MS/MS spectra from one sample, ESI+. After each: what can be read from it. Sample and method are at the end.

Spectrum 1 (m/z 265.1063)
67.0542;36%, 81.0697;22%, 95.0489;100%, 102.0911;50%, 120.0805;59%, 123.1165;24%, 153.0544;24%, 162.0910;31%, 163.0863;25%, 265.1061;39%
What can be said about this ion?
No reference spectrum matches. No formula scored well. Low-mass fragments fit 153.0544 C8H9O3+, 123.1165 C9H15+, 120.0805 C8H10N+, 102.0911 C5H12NO+, 95.0489 C6H7O+, 81.0697 C6H9+, 67.0542 C5H7+. Possible markers: 120.0805 (phenylalanine immonium). Retention time: 2.5 min.

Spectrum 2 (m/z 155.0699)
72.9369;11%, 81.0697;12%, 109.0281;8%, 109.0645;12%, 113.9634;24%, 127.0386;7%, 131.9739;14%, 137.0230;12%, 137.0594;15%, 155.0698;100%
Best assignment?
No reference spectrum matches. No formula scored well. Neutral losses: H2O to 137.0594, CH2O2 to 109.0645, C2H6O to 109.0281, C2H2O3 to 81.0697. Low-mass fragments fit 137.0594 C8H9O2+, 127.0386 C6H7O3+, 109.0645 C7H9O+, 109.0281 C6H5O2+, 81.0697 C6H9+. Retention time: 2.5 min.

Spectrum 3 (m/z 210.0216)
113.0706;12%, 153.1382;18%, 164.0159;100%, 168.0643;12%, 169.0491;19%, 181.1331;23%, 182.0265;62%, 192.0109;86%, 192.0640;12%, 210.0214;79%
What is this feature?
Likely formula C9H7NO3S ([M+H]+, ion C9H8NO3S+). Retention time: 2.5 min.
Peak assignments: 164.0159: C8H6NOS+; 182.0265: C8H8NO2S+; 192.0109: C9H6NO2S+; 210.0214: C9H8NO3S+ (precursor)

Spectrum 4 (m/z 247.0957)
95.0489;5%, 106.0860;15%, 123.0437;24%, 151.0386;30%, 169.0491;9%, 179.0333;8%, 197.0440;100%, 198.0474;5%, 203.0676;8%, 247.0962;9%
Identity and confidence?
Likely formula C14H14O4 ([M+H]+, ion C14H15O4+). Much of the strong signal is not assigned to this ion. Retention time: 2.7 min.

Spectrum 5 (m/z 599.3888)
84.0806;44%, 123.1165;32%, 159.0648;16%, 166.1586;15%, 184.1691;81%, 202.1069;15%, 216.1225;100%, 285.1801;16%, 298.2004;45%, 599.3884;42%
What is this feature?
Best ion formula, uncertain: C31H55N2O9+. Retention time: 2.7 min.
Peak assignments: 84.0806: C5H10N+; 123.1165: C9H15+; 159.0648: C7H11O4+; 166.1586: C11H20N+; 184.1691: C11H22NO+; 202.1069: C9H16NO4+; 216.1225: C10H18NO4+; 285.1801: C14H25N2O4+; 298.2004: C16H28NO4+; 599.3884: C31H55N2O9+ (precursor)

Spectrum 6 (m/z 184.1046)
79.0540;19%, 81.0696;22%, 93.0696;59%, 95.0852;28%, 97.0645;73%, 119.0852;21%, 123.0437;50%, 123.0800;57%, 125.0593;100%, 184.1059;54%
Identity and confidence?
Likely formula C10H14O3 ([M+H]+, ion C10H15O3+). What was isolated is the M+1 isotope of that ion. Retention time: 2.8 min.

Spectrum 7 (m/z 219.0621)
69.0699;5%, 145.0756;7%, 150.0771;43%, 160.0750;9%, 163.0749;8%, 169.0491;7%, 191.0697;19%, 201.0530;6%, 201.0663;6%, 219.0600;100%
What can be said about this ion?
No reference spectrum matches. No formula scored well. Low-mass fragments fit 169.0491 C8H9O4+, 145.0756 C9H9N2+, 69.0699 C5H9+. Retention time: 2.8 min.

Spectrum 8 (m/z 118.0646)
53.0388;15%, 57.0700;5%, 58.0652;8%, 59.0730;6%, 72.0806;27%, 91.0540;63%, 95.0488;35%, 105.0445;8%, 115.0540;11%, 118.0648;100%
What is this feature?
Best ion formula, uncertain: C8H8N+. This scan alone may not settle the call. Retention time: 2.8 min.

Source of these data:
Organism: Alternaria
Acquired on: Q Exactive
Extract: ethyl acetate
Method: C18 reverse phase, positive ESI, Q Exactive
Time: 3 weeks
Material: fungal culture extract
Data set: Chemical and Genetic Fungal Diversity
